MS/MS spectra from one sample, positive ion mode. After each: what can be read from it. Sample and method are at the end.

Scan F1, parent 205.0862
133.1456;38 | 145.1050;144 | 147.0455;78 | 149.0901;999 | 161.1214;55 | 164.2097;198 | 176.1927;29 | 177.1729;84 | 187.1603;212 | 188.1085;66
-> Best ion formula, uncertain: C12H13O3+. A better scan would help confirm this. Much of the strong signal is not assigned to this ion. Observed at 19.6 min.

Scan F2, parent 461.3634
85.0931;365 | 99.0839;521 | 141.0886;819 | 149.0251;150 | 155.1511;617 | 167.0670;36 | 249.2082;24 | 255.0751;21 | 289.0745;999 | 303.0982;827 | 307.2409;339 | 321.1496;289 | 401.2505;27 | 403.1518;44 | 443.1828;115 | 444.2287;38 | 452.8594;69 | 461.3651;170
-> Best ion formula, uncertain: C29H49O4+. A better scan would help confirm this. Much of the strong signal is not assigned to this ion. Observed at 19.6 min.

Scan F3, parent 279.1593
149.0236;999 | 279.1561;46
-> C16H23O4+; most likely C16H22O4 as [M+H]+. No structure assigned. (p = 0.86). Observed at 19.7 min.
Chance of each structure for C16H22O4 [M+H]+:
Diisobutyl phthalate, CC(C)COC(=O)c1ccccc1C(=O)OCC(C)C, p=0.30
Octyl hydrogen phthalate, CCCCCCCCOC(=O)c1ccccc1C(=O)O, p=0.05
Dibutyl phthalate, CCCCOC(=O)c1ccccc1C(=O)OCCCC, p=0.05
not listed, p=0.60

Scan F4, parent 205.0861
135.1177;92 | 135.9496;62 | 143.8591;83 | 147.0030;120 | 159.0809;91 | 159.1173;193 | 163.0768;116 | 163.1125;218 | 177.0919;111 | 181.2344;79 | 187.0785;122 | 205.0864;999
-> Losses from the precursor: CO to 177.0919, C2H2O to 163.0768, CH2O2 to 159.0809. Fragments: 177.0919 C11H13O2+, 163.0768 C10H11O2+. Best ion formula, uncertain: C12H13O3+. Observed at 19.8 min.

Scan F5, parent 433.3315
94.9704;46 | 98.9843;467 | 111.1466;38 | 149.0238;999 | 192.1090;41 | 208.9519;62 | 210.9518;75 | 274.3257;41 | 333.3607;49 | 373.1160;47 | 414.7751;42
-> Best ion formula, uncertain: C27H45O4+. (p = 0.58). Observed at 19.9 min.
Chance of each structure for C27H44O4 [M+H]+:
2-O-decyl 1-O-nonyl benzene-1,2-dicarboxylate, CCCCCCCCCCOC(=O)c1ccccc1C(=O)OCCCCCCCCC, p=0.16
not listed, p=0.84

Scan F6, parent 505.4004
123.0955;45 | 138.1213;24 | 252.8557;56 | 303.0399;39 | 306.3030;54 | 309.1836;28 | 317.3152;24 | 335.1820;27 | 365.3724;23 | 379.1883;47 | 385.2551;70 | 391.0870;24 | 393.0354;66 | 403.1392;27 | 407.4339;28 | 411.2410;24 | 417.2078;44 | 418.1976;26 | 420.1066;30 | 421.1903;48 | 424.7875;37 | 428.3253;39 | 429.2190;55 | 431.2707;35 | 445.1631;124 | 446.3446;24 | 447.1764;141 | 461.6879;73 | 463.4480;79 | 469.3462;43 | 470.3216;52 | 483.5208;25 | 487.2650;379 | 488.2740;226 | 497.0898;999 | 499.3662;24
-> Best ion formula, uncertain: C30H53N2O4+. A better scan would help confirm this. Much of the strong signal is not assigned to this ion. Observed at 20.0 min.

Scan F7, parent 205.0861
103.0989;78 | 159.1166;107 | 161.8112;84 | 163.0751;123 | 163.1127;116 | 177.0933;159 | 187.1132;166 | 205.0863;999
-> Losses from the precursor: C2H2O to 163.0751. Best ion formula, uncertain: C12H13O3+. A better scan would help confirm this. Observed at 20.0 min.

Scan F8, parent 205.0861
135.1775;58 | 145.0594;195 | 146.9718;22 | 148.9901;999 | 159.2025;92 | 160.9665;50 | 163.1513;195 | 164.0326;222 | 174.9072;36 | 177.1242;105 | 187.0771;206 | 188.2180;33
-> Best ion formula, uncertain: C12H13O3+. A better scan would help confirm this. Much of the strong signal is not assigned to this ion. Observed at 20.0 min.

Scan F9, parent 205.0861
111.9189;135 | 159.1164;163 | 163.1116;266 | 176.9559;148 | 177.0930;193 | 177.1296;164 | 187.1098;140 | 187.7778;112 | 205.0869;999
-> Ion formula C12H13O3+; adduct and structure open. A better scan would help confirm this. Observed at 20.4 min.

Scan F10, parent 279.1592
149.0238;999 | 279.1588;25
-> C16H23O4+; most likely C16H22O4 as [M+H]+. No structure assigned. (p = 0.86). Observed at 20.5 min.
Chance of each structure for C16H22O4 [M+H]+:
Dibutyl phthalate, CCCCOC(=O)c1ccccc1C(=O)OCCCC, p=0.34
Diisobutyl phthalate, CC(C)COC(=O)c1ccccc1C(=O)OCC(C)C, p=0.05
Octyl hydrogen phthalate, CCCCCCCCOC(=O)c1ccccc1C(=O)O, p=0.05
not listed, p=0.56

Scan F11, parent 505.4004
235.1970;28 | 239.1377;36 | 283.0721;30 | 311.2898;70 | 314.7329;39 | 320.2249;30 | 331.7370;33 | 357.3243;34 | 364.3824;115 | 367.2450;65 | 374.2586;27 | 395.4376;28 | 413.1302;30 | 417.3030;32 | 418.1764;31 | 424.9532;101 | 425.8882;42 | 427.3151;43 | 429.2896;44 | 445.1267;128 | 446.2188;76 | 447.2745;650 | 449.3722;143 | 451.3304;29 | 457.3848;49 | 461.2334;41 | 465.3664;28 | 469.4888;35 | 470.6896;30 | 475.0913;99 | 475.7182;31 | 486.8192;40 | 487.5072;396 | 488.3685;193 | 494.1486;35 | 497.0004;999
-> Best ion formula, uncertain: C30H53N2O4+. A better scan would help confirm this. Much of the strong signal is not assigned to this ion. Observed at 20.6 min.

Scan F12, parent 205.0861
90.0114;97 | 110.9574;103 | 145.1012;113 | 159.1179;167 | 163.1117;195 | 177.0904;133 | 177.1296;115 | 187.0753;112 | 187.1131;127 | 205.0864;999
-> Losses from the precursor: H2O to 187.0753, CO to 177.0904. Best ion formula, uncertain: C12H13O3+. Observed at 20.6 min.

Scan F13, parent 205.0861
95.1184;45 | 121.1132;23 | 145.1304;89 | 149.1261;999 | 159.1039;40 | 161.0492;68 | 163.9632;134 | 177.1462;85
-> Best ion formula, uncertain: C12H13O3+. A better scan would help confirm this. Much of the strong signal is not assigned to this ion. Observed at 20.7 min.

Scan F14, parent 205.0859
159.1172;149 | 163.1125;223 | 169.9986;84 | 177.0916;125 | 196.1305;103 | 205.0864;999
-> Losses from the precursor: CO to 177.0916. Best ion formula, uncertain: C12H13O3+. Observed at 20.8 min.

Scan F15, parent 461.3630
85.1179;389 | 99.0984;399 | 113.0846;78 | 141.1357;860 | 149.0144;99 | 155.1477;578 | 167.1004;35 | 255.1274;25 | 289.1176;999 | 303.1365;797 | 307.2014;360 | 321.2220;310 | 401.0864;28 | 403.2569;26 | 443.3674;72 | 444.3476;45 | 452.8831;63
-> Ion formula C29H49O4+; adduct and structure open. A better scan would help confirm this. Much of the strong signal is not assigned to this ion. Observed at 20.9 min.

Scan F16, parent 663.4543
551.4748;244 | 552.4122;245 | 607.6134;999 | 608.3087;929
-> Ion formula C42H64O4P+; adduct and structure open. A better scan would help confirm this. Much of the strong signal is not assigned to this ion. Observed at 21.0 min.

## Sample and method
Organism: Homo sapiens
MS platform: LTQ Velos ETD
Sample metadata: method: LC-MS/MS lipidomics, positive mode; material: cerebrospinal fluid; clinical group: reference population, no known metabolic disease
Project: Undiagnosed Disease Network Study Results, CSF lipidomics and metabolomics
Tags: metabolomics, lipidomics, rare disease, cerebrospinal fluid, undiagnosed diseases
